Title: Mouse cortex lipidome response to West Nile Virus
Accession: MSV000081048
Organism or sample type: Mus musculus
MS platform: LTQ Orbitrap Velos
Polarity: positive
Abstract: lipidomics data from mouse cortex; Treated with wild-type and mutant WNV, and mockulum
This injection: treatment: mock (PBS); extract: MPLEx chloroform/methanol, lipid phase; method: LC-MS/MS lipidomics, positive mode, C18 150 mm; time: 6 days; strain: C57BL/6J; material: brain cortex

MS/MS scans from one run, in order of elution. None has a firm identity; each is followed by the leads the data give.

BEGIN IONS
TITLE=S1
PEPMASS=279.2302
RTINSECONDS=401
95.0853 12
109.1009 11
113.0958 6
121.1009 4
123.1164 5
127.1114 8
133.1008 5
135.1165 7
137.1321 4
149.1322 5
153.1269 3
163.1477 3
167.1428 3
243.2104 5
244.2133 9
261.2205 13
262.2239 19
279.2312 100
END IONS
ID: The ion is C18H31O2+. Likely class: Fatty Acyls. Possibly formed in the source.
Annotated peaks: m/z 279.2312 precursor; m/z 261.2205 C18H29O+ (loss of H2O); m/z 243.2104 C18H27+ (loss of 2 H2O); m/z 167.1428 C11H19O+; m/z 163.1477 C12H19+; m/z 153.1269 C10H17O+; m/z 149.1322 C11H17+; m/z 137.1321 C10H17+; m/z 135.1165 C10H15+; m/z 133.1008 C10H13+; m/z 127.1114 C8H15O+; m/z 123.1164 C9H15+; m/z 121.1009 C9H13+; m/z 113.0958 C7H13O+; m/z 109.1009 C8H13+; m/z 95.0853 C7H11+

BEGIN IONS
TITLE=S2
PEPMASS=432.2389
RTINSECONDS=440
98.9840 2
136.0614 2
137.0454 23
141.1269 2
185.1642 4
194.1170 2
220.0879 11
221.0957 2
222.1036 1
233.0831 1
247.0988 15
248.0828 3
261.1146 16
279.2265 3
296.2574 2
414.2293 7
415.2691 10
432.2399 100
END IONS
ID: Precursor loses H2O to 414.2293. By mass alone: 141.1269 C9H17O+, 137.0454 C5H5N4O+, 136.0614 C5H6N5+.

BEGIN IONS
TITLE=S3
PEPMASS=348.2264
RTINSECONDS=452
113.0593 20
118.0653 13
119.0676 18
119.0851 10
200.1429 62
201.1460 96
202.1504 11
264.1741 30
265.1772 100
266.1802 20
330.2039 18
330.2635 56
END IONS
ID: Ranked ion formulas (unconfirmed): C19H30N3O3+ 0.68. If right, neutral C19H29N3O3, [M+H]+. If C19H30N3O3+: assigned ions: 200.1429 C14H18N+, 119.0851 C9H11+, 118.0653 C8H8N+, 113.0593 C6H9O2+.

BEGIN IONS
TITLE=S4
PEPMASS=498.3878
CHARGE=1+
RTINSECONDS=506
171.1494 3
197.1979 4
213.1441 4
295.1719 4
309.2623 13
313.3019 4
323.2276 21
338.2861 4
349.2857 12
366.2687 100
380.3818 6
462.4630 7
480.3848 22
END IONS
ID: Ion formula probably C27H52N3O5+.

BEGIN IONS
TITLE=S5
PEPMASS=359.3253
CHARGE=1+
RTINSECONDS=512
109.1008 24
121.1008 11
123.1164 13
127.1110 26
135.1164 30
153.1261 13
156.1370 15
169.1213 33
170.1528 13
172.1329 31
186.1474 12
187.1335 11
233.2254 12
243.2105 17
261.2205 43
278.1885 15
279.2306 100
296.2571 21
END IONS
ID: By mass alone: 172.1329 C9H18NO2+, 135.1164 C10H15+, 123.1164 C9H15+, 121.1008 C9H13+, 109.1008 C8H13+. Ranked ion formulas (unconfirmed): C20H43N2O3+ 0.09.

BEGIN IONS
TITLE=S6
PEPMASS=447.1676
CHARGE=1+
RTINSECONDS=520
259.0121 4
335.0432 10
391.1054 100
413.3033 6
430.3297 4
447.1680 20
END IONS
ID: Precursor loses C4H8 to 391.1054. Ranked ion formulas (unconfirmed): C29H23N2O3+ 0.40.

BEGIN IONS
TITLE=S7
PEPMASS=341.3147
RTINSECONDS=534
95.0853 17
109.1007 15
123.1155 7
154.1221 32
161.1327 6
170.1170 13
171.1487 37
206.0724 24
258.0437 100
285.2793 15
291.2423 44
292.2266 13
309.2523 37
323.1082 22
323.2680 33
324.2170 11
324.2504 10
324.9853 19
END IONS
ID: By mass alone: 171.1487 C9H19N2O+, 170.1170 C9H16NO2+, 154.1221 C9H16NO+, 109.1007 C8H13+, 95.0853 C7H11+.

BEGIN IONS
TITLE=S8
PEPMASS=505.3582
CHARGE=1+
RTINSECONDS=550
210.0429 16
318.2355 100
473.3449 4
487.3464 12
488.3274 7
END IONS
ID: The ion is C27H50N2NaO5+. This scan alone may not settle the call.
